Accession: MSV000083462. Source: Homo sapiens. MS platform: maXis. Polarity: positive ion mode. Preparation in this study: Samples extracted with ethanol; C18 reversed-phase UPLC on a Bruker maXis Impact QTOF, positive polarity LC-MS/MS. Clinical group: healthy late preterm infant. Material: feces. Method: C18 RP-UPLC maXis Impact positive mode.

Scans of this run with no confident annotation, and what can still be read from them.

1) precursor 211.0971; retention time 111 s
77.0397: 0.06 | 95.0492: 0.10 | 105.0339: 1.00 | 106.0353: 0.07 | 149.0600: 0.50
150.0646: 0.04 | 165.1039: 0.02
Fragment formulas: 149.0600 C9H9O2+, 105.0339 C7H5O+, 95.0492 C6H7O+, 77.0397 C6H5+. Likely 2-(2-Hydroxyethoxy)ethyl benzoate, O=C(OCCOCCO)c1ccccc1 (C11H14O4, [M+H]+).
Ranked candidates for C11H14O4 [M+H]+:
2-(2-Hydroxyethoxy)ethyl benzoate, O=C(OCCOCCO)c1ccccc1 75%
something else 25%

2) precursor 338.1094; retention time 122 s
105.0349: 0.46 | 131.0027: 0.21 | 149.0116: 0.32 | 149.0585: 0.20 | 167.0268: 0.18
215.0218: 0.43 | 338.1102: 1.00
Ion formula probably C18H18NaO5+. The selected precursor is its M+1 isotope peak.

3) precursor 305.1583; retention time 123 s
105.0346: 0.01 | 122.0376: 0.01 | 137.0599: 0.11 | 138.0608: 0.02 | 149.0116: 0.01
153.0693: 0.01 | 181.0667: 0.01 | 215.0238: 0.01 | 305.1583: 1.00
Likely Hexaethylene glycol, OCCOCCOCCOCCOCCOCCO (C12H26O7, [M+Na]+). Another ion of the same compound would help confirm this.

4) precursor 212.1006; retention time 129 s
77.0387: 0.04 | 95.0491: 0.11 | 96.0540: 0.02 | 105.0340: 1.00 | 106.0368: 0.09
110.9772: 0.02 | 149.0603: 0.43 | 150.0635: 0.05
Likely 2-(2-Hydroxyethoxy)ethyl benzoate, O=C(OCCOCCO)c1ccccc1 (C11H14O4, [M+H]+). Likely class: Benzene and substituted derivatives. The selected precursor is its M+1 isotope peak.

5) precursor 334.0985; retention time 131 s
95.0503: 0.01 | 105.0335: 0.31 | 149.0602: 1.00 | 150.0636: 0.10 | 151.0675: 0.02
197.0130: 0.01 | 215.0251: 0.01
No confident formula. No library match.

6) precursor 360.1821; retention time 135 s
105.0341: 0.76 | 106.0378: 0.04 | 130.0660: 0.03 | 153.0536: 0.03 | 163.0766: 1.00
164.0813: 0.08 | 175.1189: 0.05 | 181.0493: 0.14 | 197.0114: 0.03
Fragment formulas: 181.0493 C9H9O4+, 163.0766 C10H11O2+, 105.0341 C7H5O+. [M+NH4]+ of C20H22O5; best candidate, uncertain: Di(propylene glycol) dibenzoate, CC(COCC(C)OC(=O)c1ccccc1)OC(=O)c1ccccc1. Likely class: Benzene and substituted derivatives.
Ranked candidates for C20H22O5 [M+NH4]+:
Di(propylene glycol) dibenzoate, CC(COCC(C)OC(=O)c1ccccc1)OC(=O)c1ccccc1 62%
2-(2-benzoyloxypropoxy)propyl benzoate, CC(COC(=O)c1ccccc1)OCC(C)OC(=O)c1ccccc1 14%
2-(1-benzoyloxypropan-2-yloxy)propyl benzoate, CC(COC(=O)c1ccccc1)OC(C)COC(=O)c1ccccc1 6%
3-(3-benzoyloxypropoxy)propyl benzoate, O=C(OCCCOCCCOC(=O)c1ccccc1)c1ccccc1 4%
something else 14%

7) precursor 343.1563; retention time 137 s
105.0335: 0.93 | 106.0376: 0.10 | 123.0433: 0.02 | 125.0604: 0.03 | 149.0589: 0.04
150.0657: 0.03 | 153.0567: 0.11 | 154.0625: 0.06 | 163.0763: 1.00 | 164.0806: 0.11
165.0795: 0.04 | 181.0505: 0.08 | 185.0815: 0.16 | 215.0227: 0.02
Assigned ions: 163.0763 C10H11O2+, 105.0335 C7H5O+. [M+H]+ of C20H22O5; best candidate, uncertain: Di(propylene glycol) dibenzoate, CC(COCC(C)OC(=O)c1ccccc1)OC(=O)c1ccccc1.
Ranked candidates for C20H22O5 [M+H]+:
Di(propylene glycol) dibenzoate, CC(COCC(C)OC(=O)c1ccccc1)OC(=O)c1ccccc1 59%
2-(2-benzoyloxypropoxy)propyl benzoate, CC(COC(=O)c1ccccc1)OCC(C)OC(=O)c1ccccc1 11%
3-(3-benzoyloxypropoxy)propyl benzoate, O=C(OCCCOCCCOC(=O)c1ccccc1)c1ccccc1 10%
2-(1-benzoyloxypropan-2-yloxy)propyl benzoate, CC(COC(=O)c1ccccc1)OC(C)COC(=O)c1ccccc1 9%
something else 11%

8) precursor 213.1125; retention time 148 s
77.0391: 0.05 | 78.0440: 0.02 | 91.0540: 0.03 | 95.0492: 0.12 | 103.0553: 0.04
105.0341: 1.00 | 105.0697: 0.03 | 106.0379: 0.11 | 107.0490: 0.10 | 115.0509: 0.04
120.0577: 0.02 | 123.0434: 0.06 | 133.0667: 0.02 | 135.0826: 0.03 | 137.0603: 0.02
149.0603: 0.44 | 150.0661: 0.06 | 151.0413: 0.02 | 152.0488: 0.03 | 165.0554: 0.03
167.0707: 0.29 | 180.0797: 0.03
Precursor loses C2H6O to 167.0707. Main product ions: 149.0603 C9H9O2+, 105.0341 C7H5O+. C11H17O4+; most likely C11H16O4 as [M+H]+. No structure assigned.
Ranked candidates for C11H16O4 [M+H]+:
4-(3-hydroxypropyl)-2,6-dimethoxyphenol, COc1cc(CCCO)cc(OC)c1O 11%
2-[2-hydroxyethoxy(phenyl)methoxy]ethanol, OCCOC(OCCO)c1ccccc1 4%
something else 85%
